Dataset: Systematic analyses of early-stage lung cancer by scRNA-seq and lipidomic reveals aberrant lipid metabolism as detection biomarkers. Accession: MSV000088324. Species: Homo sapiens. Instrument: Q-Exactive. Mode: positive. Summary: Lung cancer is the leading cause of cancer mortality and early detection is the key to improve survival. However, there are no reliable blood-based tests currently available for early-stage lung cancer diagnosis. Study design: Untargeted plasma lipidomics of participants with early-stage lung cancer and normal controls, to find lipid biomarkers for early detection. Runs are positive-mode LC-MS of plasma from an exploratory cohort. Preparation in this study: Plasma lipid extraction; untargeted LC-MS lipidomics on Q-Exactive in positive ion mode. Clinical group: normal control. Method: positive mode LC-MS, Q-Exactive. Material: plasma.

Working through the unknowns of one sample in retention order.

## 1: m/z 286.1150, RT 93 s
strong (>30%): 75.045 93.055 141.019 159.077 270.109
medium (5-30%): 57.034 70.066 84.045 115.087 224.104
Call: Ion formula C9H20NO9+; adduct and structure open. A better scan would help confirm this.
Peaks:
- m/z 57.034 C3H5O+
- m/z 75.045 C3H7O2+
- m/z 93.055 C3H9O3+ (C6H11NO6 lost)
- m/z 141.019 C6H5O4+ (C3H15NO5 lost)

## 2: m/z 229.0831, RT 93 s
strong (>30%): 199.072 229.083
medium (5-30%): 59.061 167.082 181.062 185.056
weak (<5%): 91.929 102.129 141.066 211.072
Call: Ranked ion formulas (unconfirmed): C9H13N2O5+ (score 0.84, explains 74%). If right, neutral C9H12N2O5, [M+H]+. If C9H13N2O5+: fragment formulas: 211.072 C9H11N2O4+, 199.072 C8H11N2O4+, 185.056 C7H9N2O4+, 181.062 C8H9N2O3+, 167.082 C8H11N2O2+, 141.066 C6H9N2O2+, 59.061 C2H7N2+. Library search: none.

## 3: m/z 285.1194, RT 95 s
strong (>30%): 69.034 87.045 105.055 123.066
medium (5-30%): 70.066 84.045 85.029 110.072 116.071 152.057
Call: Mass differences fit C6H10O5 to 123.066, C6H12O6 to 105.055. Low-mass fragments fit 116.071 C5H10NO2+, 105.055 C4H9O3+, 87.045 C4H7O2+, 85.029 C4H5O2+, 84.045 C4H6NO+, 70.066 C4H8N+. Ranked ion formulas (unconfirmed): C11H17N4O5+ (score 0.18, explains 100%). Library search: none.

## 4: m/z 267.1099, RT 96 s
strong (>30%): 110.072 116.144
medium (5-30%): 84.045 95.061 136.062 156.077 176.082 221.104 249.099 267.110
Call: Tentative composition C11H15N4O4+. Class: Carboxylic acids and derivatives.
Candidates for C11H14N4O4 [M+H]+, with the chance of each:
- O=C1CCC(C(=O)NC(Cc2cnc[nH]2)C(=O)O)N1 0.07
- O=C1CCC(C(=O)NC(CC2C=NC=N2)C(=O)O)N1 0.04
- something else 0.89
Peaks:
- m/z 84.045 C4H6NO+ (C7H9N3O3 lost)
- m/z 95.061 C5H7N2+ (C6H8N2O4 lost)
- m/z 110.072 C5H8N3+ (C6H7NO4 lost)
- m/z 136.062 C4H10NO4+ (C7H5N3 lost)
- m/z 156.077 C6H10N3O2+ (C5H5NO2 lost)
- m/z 176.082 C9H10N3O+ (C2H5NO3 lost)
- m/z 221.104 C10H13N4O2+ (CH2O2 lost)
- m/z 249.099 C11H13N4O3+ (H2O lost)
- m/z 267.110 precursor

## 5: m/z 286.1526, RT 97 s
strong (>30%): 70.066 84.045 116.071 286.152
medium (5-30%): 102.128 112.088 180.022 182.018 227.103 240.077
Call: Ion C11H20N5O4+, likely [M+H]+ of C11H19N5O4; structure open. Class: Carboxylic acids and derivatives.
Candidates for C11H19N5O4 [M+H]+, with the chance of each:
- NC(N)=NCCCC(NC(=O)C1CCC(=O)N1)C(=O)O 0.15
- something else 0.85
Peaks:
- m/z 70.066 C4H8N+
- m/z 84.045 C4H6NO+
- m/z 102.128 C6H16N+ (C5H4N4O4 lost)
- m/z 112.088 C5H10N3+ (C6H10N2O4 lost)
- m/z 116.071 C5H10NO2+ (C6H10N4O2 lost)
- m/z 286.152 precursor

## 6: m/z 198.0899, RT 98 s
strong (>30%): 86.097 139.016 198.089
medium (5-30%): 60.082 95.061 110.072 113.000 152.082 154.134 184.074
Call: Ion formula C6H17NO4P+; adduct and structure open.
Candidates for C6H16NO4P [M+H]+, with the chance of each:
- 2-[hydroxy(methoxy)phosphoryl]oxyethyl-trimethylazanium, COP(=O)([O-])OCC[N+](C)(C)C 0.30
- something else 0.70
Peaks:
- m/z 60.082 C3H10N+ (C3H7O4P lost)
- m/z 86.097 C5H12N+ (CH5O4P lost)
- m/z 113.000 CH6O4P+ (C5H11N lost)
- m/z 139.016 C3H8O4P+ (C3H9N lost)
- m/z 198.089 precursor

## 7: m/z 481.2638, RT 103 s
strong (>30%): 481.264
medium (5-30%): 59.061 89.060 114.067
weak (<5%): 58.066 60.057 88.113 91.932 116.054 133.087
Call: Tentative composition C20H42NaO11+. Another ion of the same compound would help confirm this.

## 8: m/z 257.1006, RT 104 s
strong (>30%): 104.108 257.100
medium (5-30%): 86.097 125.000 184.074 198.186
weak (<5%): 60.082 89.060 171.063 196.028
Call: Low-mass fragments fit 104.108 C5H14NO+, 86.097 C5H12N+. No confident formula. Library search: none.

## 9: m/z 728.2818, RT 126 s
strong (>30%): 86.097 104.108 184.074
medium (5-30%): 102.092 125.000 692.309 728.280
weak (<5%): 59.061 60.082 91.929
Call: Low-mass fragments fit 104.108 C5H14NO+, 86.097 C5H12N+. No confident formula. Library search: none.

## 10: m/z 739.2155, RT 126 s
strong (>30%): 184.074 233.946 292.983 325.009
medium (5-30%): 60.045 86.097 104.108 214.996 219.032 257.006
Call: Low-mass fragments fit 104.108 C5H14NO+, 86.097 C5H12N+, 60.045 C2H6NO+. No confident formula. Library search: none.

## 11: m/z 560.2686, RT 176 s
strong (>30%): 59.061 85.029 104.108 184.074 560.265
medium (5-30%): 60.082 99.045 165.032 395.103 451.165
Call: Low-mass fragments fit 104.108 C5H14NO+, 85.029 C4H5O2+, 60.082 C3H10N+, 59.061 C2H7N2+. No confident formula. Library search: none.

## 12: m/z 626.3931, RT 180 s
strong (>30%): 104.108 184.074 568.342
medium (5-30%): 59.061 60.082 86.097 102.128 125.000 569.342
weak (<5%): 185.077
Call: Low-mass fragments fit 104.108 C5H14NO+, 102.128 C6H16N+, 86.097 C5H12N+, 60.082 C3H10N+, 59.061 C2H7N2+. No confident formula. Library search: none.

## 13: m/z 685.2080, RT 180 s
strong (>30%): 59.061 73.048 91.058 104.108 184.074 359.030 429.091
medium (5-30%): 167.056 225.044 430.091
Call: Reads as siloxane background ion.

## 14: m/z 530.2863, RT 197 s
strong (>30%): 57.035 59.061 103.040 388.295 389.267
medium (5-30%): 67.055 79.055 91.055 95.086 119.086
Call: Ion C26H45NO8P+, likely [M+H]+ of C26H44NO8P; structure open. Class: Glycerophospholipids.
Peaks:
- m/z 57.035 C3H5O+
- m/z 67.055 C5H7+
- m/z 79.055 C6H7+
- m/z 91.055 C7H7+
- m/z 95.086 C7H11+
- m/z 103.040 C4H7O3+
- m/z 119.086 C9H11+

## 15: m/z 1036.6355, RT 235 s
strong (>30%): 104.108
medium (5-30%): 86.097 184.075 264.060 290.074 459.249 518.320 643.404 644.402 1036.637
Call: Low-mass fragments fit 104.108 C5H14NO+, 86.097 C5H12N+. No confident formula. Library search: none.
